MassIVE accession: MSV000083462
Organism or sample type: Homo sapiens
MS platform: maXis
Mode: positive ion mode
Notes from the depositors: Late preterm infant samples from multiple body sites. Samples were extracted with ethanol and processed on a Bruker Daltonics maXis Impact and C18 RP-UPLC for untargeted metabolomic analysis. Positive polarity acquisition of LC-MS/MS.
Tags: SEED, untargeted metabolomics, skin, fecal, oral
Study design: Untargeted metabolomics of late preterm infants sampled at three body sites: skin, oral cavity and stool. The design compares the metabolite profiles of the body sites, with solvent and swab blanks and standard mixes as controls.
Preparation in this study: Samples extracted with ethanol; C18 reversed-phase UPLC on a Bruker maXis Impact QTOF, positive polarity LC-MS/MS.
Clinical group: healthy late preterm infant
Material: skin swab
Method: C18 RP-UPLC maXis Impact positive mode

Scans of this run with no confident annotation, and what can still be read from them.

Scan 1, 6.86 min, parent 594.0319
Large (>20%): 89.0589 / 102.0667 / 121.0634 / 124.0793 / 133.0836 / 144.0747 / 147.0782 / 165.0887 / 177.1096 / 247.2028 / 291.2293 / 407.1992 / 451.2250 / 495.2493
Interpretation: By mass alone: 89.0589 C4H9O2+. Commonly read as 89.0589 (polyethylene glycol unit), though other structures fit.

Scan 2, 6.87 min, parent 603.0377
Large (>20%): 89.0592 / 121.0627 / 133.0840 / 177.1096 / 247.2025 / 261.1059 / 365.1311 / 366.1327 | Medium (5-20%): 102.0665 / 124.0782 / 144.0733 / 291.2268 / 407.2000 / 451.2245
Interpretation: By mass alone: 89.0592 C4H9O2+. Commonly read as 89.0592 (polyethylene glycol unit), though other structures fit.

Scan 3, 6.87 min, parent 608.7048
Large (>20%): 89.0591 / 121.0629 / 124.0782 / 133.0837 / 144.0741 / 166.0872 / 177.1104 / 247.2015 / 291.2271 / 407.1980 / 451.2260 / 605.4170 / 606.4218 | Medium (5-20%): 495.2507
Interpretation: By mass alone: 89.0591 C4H9O2+. Commonly read as 89.0591 (polyethylene glycol unit), though other structures fit.

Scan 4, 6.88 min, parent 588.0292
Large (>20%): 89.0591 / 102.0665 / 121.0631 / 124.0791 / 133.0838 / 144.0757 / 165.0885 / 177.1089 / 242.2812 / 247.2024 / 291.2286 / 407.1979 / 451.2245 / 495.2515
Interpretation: By mass alone: 89.0591 C4H9O2+. Commonly read as 89.0591 (polyethylene glycol unit), though other structures fit.

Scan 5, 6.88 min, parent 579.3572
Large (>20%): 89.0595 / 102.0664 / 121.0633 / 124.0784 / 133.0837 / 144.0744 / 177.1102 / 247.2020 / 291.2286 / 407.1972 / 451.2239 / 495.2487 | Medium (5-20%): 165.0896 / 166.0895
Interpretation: By mass alone: 89.0595 C4H9O2+. Commonly read as 89.0595 (polyethylene glycol unit), though other structures fit.

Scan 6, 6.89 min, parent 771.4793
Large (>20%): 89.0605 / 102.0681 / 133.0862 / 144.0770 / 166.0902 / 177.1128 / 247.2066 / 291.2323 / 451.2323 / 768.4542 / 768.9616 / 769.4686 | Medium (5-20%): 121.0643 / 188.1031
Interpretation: By mass alone: 89.0605 C4H9O2+. Commonly read as 89.0605 (polyethylene glycol unit), though other structures fit.

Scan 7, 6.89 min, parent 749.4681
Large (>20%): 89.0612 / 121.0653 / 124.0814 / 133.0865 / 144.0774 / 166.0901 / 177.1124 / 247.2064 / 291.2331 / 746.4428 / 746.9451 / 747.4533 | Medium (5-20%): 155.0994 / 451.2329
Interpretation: By mass alone: 89.0612 C4H9O2+. Commonly read as 89.0612 (polyethylene glycol unit), though other structures fit.

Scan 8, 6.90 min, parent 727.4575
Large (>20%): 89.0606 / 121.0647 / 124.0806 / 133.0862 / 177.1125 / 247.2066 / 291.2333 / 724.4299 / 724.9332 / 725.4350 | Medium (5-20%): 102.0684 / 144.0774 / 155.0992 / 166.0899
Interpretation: By mass alone: 89.0606 C4H9O2+. Commonly read as 89.0606 (polyethylene glycol unit), though other structures fit.

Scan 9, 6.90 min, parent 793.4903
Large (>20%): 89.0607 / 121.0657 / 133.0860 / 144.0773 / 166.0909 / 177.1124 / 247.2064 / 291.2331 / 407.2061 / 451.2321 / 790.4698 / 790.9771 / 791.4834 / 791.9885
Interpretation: By mass alone: 89.0607 C4H9O2+. Commonly read as 89.0607 (polyethylene glycol unit), though other structures fit.

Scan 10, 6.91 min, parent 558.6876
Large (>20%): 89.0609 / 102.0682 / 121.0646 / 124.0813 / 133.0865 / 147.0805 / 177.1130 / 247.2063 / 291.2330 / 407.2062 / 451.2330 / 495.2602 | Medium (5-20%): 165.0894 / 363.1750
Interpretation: By mass alone: 89.0609 C4H9O2+. Commonly read as 89.0609 (polyethylene glycol unit), though other structures fit.

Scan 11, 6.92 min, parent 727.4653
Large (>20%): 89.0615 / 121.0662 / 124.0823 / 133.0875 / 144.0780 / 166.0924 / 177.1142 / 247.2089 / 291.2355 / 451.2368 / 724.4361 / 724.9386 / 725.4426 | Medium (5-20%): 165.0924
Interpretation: By mass alone: 89.0615 C4H9O2+. Commonly read as 89.0615 (polyethylene glycol unit), though other structures fit.

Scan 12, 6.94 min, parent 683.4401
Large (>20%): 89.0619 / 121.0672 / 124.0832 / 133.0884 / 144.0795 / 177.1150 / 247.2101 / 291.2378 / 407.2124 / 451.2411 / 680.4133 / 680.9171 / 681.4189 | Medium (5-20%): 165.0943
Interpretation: Ion formula probably C35H64NaO11+. This scan alone may not settle the call.

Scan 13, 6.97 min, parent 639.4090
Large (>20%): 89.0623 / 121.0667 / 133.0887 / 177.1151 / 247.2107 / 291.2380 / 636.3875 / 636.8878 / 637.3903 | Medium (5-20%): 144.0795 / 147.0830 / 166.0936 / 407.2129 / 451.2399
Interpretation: Ion formula probably C33H60NaO10+. This scan alone may not settle the call.

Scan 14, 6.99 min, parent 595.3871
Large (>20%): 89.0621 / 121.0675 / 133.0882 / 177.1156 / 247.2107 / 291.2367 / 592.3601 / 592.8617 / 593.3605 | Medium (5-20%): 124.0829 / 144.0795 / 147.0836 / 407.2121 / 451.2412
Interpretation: Ion formula probably C31H56NaO9+. This scan alone may not settle the call.

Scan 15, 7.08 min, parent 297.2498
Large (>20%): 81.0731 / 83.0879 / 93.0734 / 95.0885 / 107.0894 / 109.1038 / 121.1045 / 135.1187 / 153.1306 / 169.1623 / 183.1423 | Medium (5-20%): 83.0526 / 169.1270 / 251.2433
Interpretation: Losses from the precursor: CH2O2 to 251.2433.

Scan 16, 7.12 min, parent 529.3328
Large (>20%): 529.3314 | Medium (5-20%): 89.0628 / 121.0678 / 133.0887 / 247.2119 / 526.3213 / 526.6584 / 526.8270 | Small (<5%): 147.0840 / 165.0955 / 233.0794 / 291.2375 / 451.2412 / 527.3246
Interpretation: Ion formula probably C26H51NaO7P+. Another ion of the same compound would help confirm this.

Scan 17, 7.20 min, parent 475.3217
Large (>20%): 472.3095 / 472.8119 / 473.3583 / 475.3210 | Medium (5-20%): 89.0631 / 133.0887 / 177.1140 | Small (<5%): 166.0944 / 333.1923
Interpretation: Ion formula probably C27H43N2O5+. The call may need more than this one scan. Much of the strong signal is not assigned to this ion.

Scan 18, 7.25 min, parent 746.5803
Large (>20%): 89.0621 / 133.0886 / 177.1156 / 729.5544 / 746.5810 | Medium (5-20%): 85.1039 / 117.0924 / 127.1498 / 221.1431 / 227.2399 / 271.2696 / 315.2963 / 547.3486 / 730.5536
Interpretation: Losses from the precursor: NH3 to 729.5544. By mass alone: 127.1498 C9H19+.

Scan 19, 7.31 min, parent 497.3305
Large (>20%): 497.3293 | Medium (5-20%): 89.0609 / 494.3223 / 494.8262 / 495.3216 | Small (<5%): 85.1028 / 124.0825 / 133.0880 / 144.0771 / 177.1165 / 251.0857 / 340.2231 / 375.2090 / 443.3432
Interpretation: By mass alone: 89.0609 C4H9O2+, 85.1028 C6H13+. Commonly read as 89.0609 (polyethylene glycol unit), though other structures fit.

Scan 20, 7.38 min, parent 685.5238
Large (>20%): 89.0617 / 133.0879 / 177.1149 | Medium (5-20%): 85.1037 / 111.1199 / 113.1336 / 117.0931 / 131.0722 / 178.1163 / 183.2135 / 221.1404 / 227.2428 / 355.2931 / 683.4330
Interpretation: By mass alone: 117.0931 C6H13O2+, 113.1336 C8H17+, 89.0617 C4H9O2+. Commonly read as 89.0617 (polyethylene glycol unit), though other structures fit.

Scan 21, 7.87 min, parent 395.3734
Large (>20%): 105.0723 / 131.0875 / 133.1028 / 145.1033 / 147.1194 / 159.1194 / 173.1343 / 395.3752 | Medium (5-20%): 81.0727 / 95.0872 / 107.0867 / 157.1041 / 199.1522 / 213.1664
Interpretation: By mass alone: 107.0867 C8H11+, 95.0872 C7H11+.

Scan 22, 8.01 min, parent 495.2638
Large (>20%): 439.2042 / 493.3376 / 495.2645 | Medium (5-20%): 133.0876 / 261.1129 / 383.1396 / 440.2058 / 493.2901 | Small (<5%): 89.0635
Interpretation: Ion formula probably C30H40O4P+. This scan alone may not settle the call.

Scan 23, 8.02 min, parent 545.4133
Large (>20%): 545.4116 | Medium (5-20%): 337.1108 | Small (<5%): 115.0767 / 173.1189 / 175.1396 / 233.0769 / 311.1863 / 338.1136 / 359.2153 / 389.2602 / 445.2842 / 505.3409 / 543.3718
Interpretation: Ion formula probably C32H58NaO5+. Another ion of the same compound would help confirm this.

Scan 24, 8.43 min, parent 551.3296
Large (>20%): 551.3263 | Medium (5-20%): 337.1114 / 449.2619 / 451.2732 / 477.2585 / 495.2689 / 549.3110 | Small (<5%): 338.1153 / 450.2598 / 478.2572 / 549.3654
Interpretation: Ion C33H44FN2O4+, likely [M+H]+ of C33H43FN2O4; structure open. This scan alone may not settle the call. Confidence 0.71.
Structure candidates for C33H43FN2O4 [M+H]+, most likely first: 27% Cc1nc2c(cc(C3CCC(C)(C)CC3)n2C)c(-c2cc(F)c3c(c2C)CCCO3)c1C(OC(C)(C)C)C(=O)O; 73% none of these
Annotated peaks: 477.2585 = C29H34FN2O3+; 495.2689 = C29H36FN2O4+; 551.3263 = C33H44FN2O4+ precursor

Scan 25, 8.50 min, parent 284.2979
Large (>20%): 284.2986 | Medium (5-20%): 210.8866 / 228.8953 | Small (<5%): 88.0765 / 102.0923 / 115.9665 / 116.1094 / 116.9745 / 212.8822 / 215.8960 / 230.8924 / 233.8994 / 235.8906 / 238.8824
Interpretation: Reads as inorganic or metal-containing ion. Confidence 0.80.

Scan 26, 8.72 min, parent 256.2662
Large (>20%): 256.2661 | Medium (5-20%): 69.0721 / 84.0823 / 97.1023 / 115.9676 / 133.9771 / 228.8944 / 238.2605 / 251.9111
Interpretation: Composition C16H34NO+; not identified further. This scan alone may not settle the call.

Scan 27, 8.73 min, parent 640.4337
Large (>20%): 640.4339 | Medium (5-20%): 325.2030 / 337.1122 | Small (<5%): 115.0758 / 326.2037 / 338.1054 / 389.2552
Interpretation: Candidate ion formulas, none certain: C35H63NO7P+, score 0.32.

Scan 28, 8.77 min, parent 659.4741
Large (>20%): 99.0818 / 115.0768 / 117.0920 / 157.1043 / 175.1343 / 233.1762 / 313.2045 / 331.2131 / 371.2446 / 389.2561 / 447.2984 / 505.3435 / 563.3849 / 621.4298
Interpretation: Candidate ion formulas, none certain: C36H67O10+, score 0.41.

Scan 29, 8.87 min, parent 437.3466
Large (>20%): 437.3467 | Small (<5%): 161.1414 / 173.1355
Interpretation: Ion formula probably C30H45O2+. This scan alone may not settle the call.
